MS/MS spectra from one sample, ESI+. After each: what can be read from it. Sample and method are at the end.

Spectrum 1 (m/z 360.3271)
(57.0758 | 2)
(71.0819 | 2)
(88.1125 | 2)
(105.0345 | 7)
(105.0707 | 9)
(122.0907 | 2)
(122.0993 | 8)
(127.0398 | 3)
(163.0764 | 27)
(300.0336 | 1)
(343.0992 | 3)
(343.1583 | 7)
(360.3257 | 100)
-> Composition C24H42NO+; not identified further. RT = 3.9 min

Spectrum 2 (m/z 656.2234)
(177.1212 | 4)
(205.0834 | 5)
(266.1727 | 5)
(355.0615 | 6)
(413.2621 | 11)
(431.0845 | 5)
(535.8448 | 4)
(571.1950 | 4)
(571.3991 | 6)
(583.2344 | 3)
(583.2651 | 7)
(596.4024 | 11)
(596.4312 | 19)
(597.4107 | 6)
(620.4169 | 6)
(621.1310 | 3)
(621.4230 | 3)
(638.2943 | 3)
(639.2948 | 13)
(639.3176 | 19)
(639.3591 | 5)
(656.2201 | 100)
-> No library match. Formula: undetermined. RT = 4.0 min

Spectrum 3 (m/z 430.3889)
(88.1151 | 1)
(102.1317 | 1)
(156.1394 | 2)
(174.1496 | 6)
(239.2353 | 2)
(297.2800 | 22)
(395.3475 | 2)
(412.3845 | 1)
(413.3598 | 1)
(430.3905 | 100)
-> Composition C25H52NO4+; not identified further. This scan alone may not settle the call. Estimated probability 0.95. RT = 4.0 min

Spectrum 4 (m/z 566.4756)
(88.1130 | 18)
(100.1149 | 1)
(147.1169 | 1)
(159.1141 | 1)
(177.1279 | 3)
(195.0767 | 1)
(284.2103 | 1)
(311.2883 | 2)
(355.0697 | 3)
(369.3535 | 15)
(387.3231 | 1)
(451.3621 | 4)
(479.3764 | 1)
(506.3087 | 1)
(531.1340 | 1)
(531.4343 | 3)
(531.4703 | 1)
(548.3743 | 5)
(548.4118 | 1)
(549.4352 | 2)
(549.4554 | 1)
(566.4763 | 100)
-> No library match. Formula: undetermined. Fragments with one fitting formula: 147.1169 C11H15+, 88.1130 C5H14N+. RT = 4.2 min

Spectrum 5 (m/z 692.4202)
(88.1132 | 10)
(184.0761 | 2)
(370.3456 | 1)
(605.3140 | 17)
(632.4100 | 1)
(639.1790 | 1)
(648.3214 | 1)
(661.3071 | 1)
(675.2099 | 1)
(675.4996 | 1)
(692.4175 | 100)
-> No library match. Formula candidates: C34H62NO13+ (score 0.11, explains 67%). Fragments with one fitting formula: 88.1132 C5H14N+. RT = 4.6 min

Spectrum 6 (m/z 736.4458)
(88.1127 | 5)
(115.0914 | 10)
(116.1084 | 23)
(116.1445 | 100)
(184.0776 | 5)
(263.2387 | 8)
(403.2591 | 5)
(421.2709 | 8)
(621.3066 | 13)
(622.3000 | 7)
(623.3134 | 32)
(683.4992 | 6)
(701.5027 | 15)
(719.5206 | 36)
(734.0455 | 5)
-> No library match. Formula: undetermined. Fragments with one fitting formula: 116.1445 C7H18N+, 116.1084 C6H14NO+. RT = 4.8 min

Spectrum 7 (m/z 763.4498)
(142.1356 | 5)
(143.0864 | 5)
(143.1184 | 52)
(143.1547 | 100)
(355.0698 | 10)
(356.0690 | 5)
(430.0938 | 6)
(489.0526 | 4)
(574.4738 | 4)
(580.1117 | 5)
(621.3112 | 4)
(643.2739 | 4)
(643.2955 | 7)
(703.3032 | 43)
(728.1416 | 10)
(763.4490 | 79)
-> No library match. Formula: undetermined. Fragments with one fitting formula: 143.1547 C8H19N2+, 143.0864 C11H11+. RT = 4.8 min

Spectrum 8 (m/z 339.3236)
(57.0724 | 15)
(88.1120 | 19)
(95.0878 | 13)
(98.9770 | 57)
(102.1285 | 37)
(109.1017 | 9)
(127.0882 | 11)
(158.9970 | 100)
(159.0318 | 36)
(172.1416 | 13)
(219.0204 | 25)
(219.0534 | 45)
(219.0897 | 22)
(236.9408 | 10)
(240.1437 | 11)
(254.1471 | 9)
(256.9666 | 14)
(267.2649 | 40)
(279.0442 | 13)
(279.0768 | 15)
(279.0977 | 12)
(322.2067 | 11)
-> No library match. Formula: undetermined. Fragments with one fitting formula: 109.1017 C8H13+, 102.1285 C6H16N+, 88.1120 C5H14N+. RT = 4.9 min

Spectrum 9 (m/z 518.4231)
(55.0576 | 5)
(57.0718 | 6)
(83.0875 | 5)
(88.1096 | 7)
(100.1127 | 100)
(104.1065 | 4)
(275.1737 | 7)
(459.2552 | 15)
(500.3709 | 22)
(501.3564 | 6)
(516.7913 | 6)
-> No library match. Formula candidates: C29H60NO4S+ (score 0.09, explains 36%). Fragments with one fitting formula: 100.1127 C6H14N+. RT = 5.0 min

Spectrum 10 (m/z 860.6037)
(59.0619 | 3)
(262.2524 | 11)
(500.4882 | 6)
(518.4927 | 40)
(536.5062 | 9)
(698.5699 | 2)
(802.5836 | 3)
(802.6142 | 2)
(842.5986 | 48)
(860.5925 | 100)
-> A weak lead: Hex2Cer 34:2;O2, C46H85NO13, [M+H]+. Estimated probability 0.81. RT = 5.3 min

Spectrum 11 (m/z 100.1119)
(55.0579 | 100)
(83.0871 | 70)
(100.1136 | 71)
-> Composition C6H14N+; not identified further. This scan alone may not settle the call. RT = 5.4 min

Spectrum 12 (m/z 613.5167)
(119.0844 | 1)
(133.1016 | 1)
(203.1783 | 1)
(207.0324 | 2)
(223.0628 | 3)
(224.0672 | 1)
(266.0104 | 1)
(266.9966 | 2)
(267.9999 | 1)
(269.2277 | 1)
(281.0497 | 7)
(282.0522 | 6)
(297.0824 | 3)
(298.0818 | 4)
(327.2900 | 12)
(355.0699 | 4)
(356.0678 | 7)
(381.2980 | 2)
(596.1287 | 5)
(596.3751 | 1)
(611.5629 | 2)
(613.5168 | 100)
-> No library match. Formula: undetermined. Fragments with one fitting formula: 133.1016 C10H13+. RT = 5.5 min

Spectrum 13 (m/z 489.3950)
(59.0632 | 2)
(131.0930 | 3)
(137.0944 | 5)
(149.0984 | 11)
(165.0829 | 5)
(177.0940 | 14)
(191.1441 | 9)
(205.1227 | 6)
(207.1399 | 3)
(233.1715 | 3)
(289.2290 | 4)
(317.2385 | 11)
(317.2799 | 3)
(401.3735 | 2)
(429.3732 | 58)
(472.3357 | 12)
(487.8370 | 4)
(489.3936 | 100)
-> Ion formula probably C31H53O4+. This scan alone may not settle the call. Estimated probability 0.66. RT = 5.6 min

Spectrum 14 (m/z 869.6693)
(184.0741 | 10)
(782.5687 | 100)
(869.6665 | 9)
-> Ion formula probably C49H94N2O8P+. RT = 6.0 min

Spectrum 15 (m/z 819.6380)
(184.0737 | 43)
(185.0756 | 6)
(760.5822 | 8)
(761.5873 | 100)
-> A weak lead: SM 43:6;O2, C48H87N2O6P, [M+H]+. Estimated probability 0.66. RT = 6.7 min

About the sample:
Organism or sample type: Rattus norvegicus
Material: plasma
Method: RP LC-QTOF
Data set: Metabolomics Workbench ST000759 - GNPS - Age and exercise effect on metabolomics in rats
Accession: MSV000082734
